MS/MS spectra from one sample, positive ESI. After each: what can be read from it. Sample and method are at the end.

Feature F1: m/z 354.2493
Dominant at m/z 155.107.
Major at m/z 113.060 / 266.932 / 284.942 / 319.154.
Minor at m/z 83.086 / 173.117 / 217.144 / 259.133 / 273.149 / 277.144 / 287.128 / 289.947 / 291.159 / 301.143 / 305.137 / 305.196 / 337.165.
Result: Tentative composition C16H36NO7+. This spectrum alone may not be enough to confirm it. Much of the strong signal is not assigned to this ion. Eluted at 7.4 min.

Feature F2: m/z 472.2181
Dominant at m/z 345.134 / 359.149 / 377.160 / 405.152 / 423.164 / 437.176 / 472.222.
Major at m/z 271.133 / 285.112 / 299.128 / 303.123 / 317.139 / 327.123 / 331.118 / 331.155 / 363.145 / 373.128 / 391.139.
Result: Formula: undetermined. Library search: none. Eluted at 7.5 min.

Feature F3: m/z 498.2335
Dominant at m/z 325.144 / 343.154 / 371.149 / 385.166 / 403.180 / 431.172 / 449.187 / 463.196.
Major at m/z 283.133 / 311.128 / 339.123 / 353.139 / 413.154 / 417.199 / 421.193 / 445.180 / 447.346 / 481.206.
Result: Mass differences fit NH3 to 481.206, H2O + NH3 to 463.196. Tentative composition C24H36NO10+. Eluted at 7.4 min.

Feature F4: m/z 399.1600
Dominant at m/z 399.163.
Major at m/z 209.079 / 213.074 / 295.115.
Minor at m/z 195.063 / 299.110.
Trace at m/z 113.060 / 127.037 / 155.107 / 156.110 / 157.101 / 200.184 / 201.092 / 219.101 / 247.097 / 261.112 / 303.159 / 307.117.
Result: Small ions: 155.107 C9H15O2+. Formula: undetermined. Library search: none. Eluted at 7.5 min.

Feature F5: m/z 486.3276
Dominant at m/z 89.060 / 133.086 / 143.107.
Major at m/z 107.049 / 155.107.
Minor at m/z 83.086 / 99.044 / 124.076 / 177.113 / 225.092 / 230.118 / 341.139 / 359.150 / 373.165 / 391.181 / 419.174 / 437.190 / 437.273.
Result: Tentative composition C22H48NO10+. Eluted at 7.4 min.

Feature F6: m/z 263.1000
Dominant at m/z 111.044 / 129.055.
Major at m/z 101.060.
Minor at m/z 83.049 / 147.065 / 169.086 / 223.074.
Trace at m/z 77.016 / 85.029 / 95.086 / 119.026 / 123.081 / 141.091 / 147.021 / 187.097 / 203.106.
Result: Small ions: 147.065 C6H11O4+, 129.055 C6H9O3+, 111.044 C6H7O2+, 101.060 C5H9O2+, 83.049 C5H7O+. Formula: undetermined. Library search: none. Eluted at 7.4 min.

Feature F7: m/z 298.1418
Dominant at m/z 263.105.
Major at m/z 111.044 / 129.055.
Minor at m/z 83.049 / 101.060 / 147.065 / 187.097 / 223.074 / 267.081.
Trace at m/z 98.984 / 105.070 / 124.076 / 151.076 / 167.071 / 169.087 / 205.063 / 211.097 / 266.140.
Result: Mass differences fit H2O + NH3 to 263.105. Tentative composition C16H21NNaO3+. This ion alone may not settle the call. Eluted at 7.6 min.

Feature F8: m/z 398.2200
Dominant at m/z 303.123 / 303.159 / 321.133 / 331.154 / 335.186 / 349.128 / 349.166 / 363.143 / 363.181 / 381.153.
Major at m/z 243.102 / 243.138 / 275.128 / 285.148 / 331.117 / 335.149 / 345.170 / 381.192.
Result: Formula: undetermined. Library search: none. Eluted at 7.4 min.

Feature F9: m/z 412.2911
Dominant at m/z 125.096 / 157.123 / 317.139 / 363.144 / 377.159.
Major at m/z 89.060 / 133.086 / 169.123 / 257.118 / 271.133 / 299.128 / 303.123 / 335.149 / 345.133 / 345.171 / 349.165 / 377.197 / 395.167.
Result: The ion is C19H42NO8+. This scan alone may not settle the call. Much of the strong signal is not assigned to this ion. Eluted at 7.5 min.

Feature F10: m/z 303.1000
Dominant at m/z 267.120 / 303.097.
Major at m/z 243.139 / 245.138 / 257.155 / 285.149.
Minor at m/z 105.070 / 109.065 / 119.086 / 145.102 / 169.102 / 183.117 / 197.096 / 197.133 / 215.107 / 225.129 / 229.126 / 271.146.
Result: Small ions: 169.102 C13H13+, 145.102 C11H13+, 119.086 C9H11+, 109.065 C7H9O+, 105.070 C8H9+. Formula: undetermined. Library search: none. Eluted at 7.6 min.

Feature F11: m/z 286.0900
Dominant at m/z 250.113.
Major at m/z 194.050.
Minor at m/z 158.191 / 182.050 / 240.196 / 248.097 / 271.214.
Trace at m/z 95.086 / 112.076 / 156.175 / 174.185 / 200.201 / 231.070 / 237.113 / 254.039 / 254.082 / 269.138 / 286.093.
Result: Mass differences fit HCl to 250.113. Formula: undetermined. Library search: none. Eluted at 7.6 min.

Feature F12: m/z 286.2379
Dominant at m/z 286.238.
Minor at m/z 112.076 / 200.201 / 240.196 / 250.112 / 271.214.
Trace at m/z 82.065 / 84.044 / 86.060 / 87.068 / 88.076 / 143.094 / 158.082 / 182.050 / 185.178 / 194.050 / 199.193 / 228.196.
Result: Mass differences fit C2H6O to 240.196. Tentative composition C16H32NO3+. Eluted at 7.6 min.

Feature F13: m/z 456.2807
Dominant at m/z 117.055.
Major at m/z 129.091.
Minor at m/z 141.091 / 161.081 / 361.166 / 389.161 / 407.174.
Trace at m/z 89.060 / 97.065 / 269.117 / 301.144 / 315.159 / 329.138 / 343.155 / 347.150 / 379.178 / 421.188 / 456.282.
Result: C20H42NO10+; most likely C20H38O10 as [M+NH4]+. No structure assigned. This scan alone may not settle the call. Eluted at 7.4 min.

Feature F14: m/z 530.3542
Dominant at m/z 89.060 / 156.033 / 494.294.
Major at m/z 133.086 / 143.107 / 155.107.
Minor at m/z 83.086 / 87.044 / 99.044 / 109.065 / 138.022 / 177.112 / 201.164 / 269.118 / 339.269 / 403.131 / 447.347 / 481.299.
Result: Tentative composition C24H52NO11+. This spectrum alone may not be enough to confirm it. Eluted at 7.5 min.

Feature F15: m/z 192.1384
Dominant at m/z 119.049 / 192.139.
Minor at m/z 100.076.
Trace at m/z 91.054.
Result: [M+H]+ of C12H17NO; best candidate, uncertain: DEET, CCN(CC)C(=O)c1cccc(C)c1. Class: Benzene and substituted derivatives. Eluted at 7.4 min.
Possible structures for C12H17NO [M+H]+ (probability): 52% DEET, CCN(CC)C(=O)c1cccc(C)c1; 48% not listed

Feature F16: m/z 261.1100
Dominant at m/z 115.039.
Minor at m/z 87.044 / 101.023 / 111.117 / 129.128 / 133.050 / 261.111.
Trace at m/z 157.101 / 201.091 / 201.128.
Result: C13H18NaO4+; most likely C13H18O4 as [M+Na]+. No structure assigned. This scan alone may not settle the call. Eluted at 7.6 min.

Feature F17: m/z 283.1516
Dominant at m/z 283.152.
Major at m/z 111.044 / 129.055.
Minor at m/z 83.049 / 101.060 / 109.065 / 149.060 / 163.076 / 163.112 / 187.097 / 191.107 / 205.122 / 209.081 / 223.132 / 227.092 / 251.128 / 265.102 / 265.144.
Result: Small ions: 129.055 C6H9O3+, 101.060 C5H9O2+, 83.049 C5H7O+. Formula: undetermined. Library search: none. Eluted at 7.4 min.

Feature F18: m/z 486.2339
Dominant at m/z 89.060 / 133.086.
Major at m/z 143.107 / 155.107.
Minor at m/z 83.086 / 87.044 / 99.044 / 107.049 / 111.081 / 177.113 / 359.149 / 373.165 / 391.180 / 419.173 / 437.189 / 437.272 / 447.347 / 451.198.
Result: C23H36NO10+; most likely C23H32O10 as [M+NH4]+. No structure assigned. Eluted at 7.4 min.

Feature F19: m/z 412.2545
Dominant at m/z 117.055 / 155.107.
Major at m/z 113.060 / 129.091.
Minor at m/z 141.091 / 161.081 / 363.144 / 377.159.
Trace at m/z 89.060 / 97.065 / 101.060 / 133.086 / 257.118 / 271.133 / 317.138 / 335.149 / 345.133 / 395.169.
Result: C18H38NO9+; most likely C18H34O9 as [M+NH4]+. No structure assigned. Eluted at 7.3 min.

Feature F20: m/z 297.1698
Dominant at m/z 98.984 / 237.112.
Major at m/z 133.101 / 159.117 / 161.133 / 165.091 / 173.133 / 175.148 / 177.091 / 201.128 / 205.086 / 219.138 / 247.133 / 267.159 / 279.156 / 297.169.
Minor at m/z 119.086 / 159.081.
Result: Mass differences fit CH2O to 267.159. C16H25O5+; most likely C16H24O5 as [M+H]+. No structure assigned. Eluted at 7.5 min.

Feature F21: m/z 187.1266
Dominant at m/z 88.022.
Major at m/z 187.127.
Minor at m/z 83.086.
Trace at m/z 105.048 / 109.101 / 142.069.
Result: [M+H]+ of C9H18N2S, probably 3-cyclohexyl-1,1-dimethylthiourea, CN(C)C(=S)NC1CCCCC1. Eluted at 7.3 min.
Possible structures for C9H18N2S [M+H]+ (probability): 75% 3-cyclohexyl-1,1-dimethylthiourea, CN(C)C(=S)NC1CCCCC1; 25% not listed

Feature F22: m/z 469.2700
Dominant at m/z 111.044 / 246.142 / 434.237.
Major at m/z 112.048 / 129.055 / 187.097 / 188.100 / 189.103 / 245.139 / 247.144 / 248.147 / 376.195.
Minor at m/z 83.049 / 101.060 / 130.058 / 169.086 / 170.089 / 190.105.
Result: Small ions: 169.086 C9H13O3+, 129.055 C6H9O3+, 111.044 C6H7O2+, 101.060 C5H9O2+, 83.049 C5H7O+. Formula: undetermined. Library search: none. Eluted at 7.3 min.

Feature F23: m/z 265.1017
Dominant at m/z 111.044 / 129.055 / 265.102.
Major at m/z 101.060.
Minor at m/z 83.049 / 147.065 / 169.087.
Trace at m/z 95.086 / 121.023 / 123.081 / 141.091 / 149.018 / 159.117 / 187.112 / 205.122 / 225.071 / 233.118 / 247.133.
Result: Small ions: 147.065 C6H11O4+, 129.055 C6H9O3+, 111.044 C6H7O2+, 101.060 C5H9O2+, 83.049 C5H7O+. Formula: undetermined. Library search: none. Eluted at 7.5 min.

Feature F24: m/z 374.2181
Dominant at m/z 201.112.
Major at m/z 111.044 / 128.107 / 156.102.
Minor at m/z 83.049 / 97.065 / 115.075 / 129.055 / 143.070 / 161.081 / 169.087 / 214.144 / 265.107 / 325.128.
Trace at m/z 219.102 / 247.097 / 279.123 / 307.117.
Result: Tentative composition C18H32NO7+. Eluted at 7.6 min.

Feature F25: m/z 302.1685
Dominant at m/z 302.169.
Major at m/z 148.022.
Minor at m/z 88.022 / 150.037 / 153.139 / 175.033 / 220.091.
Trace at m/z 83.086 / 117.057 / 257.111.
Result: Tentative formulas, best first: C17H24N3S+, score 0.81. The first would be C17H23N3S as [M+H]+. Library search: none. Eluted at 7.5 min.

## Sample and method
Source given for the study: environmental samples
MS platform: Q Exactive
Sample: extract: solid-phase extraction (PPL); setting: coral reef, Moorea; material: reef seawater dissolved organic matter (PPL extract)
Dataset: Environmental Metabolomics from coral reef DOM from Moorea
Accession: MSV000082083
